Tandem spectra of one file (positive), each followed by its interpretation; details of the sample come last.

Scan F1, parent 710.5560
149.1368 (6.1)
192.1737 (50.1)
206.1926 (62.0) = C14H24N+
207.1914 (21.7)
220.2066 (100.0) = C15H26N+
221.2100 (10.6)
234.2206 (32.2)
235.2255 (10.3)
248.2378 (9.4) = C17H30N+
530.4915 (48.7)
531.4871 (17.7)
532.5052 (18.5) = C39H64+•
551.3478 (7.1)
607.3950 (6.2)
Annotation: A weak lead: HexCer 35:3;O2, C41H75NO8, [M+H]+. A better scan would help confirm this. Confidence 0.69. Observed at 538 s.

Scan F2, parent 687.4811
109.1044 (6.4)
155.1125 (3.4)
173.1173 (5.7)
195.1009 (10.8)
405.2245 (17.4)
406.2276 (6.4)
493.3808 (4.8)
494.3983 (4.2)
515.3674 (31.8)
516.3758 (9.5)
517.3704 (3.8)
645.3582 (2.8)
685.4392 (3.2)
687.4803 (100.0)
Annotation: Composition C39H68NaO8+; not identified further. A better scan would help confirm this. Observed at 539 s.

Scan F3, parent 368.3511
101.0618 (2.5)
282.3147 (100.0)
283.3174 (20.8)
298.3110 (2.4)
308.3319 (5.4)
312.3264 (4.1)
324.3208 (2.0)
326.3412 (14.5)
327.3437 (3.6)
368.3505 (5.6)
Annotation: Composition C23H46NO2+; not identified further. A better scan would help confirm this. Observed at 546 s.

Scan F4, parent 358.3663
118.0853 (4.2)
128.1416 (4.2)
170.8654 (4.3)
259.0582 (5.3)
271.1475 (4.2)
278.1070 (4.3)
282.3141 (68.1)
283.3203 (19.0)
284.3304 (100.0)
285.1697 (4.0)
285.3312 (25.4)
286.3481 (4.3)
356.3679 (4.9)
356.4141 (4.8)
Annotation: Composition C22H48NO2+; not identified further. A better scan would help confirm this. Observed at 548 s.

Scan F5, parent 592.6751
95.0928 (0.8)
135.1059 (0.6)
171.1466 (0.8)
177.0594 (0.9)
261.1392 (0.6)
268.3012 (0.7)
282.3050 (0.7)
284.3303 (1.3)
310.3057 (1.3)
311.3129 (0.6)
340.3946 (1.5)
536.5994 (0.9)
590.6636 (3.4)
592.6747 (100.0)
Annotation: Ion formula probably C41H86N+. Observed at 549 s.

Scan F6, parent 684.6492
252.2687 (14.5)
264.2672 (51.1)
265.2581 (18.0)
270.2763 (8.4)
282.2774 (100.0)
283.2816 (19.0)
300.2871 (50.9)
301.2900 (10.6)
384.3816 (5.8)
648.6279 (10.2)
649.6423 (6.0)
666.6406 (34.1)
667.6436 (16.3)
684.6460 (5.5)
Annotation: Ion formula probably C42H86NO5+. A better scan would help confirm this. Observed at 550 s.

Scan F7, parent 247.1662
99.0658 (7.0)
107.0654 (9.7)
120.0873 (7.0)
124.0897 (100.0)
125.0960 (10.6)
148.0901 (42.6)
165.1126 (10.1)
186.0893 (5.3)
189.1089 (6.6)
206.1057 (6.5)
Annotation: Ion formula probably C12H19N6+. The call may need more than this one scan. Some main peaks are unassigned, so the spectrum may be mixed. Observed at 550 s.

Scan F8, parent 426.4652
184.2081 (6.5) = C12H26N+
240.2654 (10.3)
272.2920 (21.2)
282.3167 (21.7) = C19H40N+ loss of C9H20O
300.3230 (12.3)
338.3322 (5.8)
338.3780 (100.0) = C23H48N+ loss of C5H12O
339.3837 (25.7)
340.3927 (8.7)
356.3902 (68.8) = C23H50NO+ loss of C5H10
357.3954 (29.0)
408.4183 (17.0)
424.4835 (6.1)
426.4647 (20.6) = precursor
Annotation: Ion formula probably C28H60NO+. Confidence 0.74. Observed at 558 s.

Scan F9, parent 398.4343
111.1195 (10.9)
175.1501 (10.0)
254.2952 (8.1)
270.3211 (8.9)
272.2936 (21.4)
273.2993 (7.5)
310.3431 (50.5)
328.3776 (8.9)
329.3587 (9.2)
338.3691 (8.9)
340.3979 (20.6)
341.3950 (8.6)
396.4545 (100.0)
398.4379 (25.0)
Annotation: Ion formula probably C26H56NO+. A better scan would help confirm this. Some main peaks are unassigned, so the spectrum may be mixed. Observed at 571 s.

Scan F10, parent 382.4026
100.0809 (2.9)
146.1534 (3.2)
179.1903 (4.2)
215.1830 (2.9)
282.3237 (9.9)
283.3170 (5.2)
296.3336 (2.8) = C20H42N+ loss of C5H10O
322.3442 (3.7)
338.3794 (7.1) = C23H48N+ loss of C2H4O
339.3772 (3.1)
340.3582 (49.7) = C22H46NO+ loss of C3H6
341.3608 (11.0)
341.3993 (6.9)
382.4037 (100.0) = precursor
Annotation: Ion formula probably C25H52NO+. Confidence 0.75. Observed at 571 s.
Ranked candidates for C25H51NO [M+H]+: N-propan-2-yldocosanamide, CCCCCCCCCCCCCCCCCCCCCC(=O)NC(C)C (11%); N-propyldocosanamide, CCCCCCCCCCCCCCCCCCCCCC(=O)NCCC (3%); something else (86%)

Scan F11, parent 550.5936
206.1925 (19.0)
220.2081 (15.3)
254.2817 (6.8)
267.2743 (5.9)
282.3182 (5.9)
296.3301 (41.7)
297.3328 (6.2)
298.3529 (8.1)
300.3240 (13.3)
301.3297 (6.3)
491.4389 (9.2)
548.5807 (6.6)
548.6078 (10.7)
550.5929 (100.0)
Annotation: Ion formula probably C37H76NO+. A better scan would help confirm this. Observed at 574 s.

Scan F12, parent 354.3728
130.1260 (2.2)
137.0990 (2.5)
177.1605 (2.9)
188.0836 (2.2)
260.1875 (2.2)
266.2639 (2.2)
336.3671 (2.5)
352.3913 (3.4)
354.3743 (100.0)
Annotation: Ion formula probably C23H48NO+. Observed at 576 s.

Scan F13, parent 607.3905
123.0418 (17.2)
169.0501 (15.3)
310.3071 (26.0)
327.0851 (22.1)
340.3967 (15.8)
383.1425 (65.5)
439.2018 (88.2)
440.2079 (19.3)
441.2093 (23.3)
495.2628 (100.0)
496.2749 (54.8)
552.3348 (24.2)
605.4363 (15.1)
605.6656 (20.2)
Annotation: Ion formula probably C38H56O4P+. A better scan would help confirm this. Observed at 577 s.

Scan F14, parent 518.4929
95.0858 (3.2)
119.0871 (2.7)
178.1597 (10.3) = C12H20N+
179.1637 (2.7)
195.1943 (2.8)
205.0873 (2.6)
206.1903 (100.0) = C14H24N+
207.1930 (10.7)
234.2182 (4.7)
270.3120 (5.5)
313.3438 (4.2)
409.3465 (2.7)
475.3893 (2.8)
515.4445 (2.6)
Annotation: Ion formula probably C34H64NO2+. A better scan would help confirm this. Confidence 0.81. Observed at 579 s.

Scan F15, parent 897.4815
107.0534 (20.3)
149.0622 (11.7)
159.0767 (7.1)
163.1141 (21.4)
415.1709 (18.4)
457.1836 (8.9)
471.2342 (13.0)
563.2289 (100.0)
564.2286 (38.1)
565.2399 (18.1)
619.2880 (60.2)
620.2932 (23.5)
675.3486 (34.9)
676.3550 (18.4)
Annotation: Fragments with one fitting formula: 159.0767 C6H11N2O3+. Observed at 584 s.

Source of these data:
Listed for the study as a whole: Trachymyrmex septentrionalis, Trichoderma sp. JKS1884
Instrument: maXis
Treatment: PBS control
Time: day 0
Material: ants
Extract: dichloromethane:methanol 2:1
Title: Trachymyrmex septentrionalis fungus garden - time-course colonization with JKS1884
Keywords: Fungal garden, Ants, Trachymyrmex septentrionalis, Fungus-growing ants, Trichoderma sp.
MassIVE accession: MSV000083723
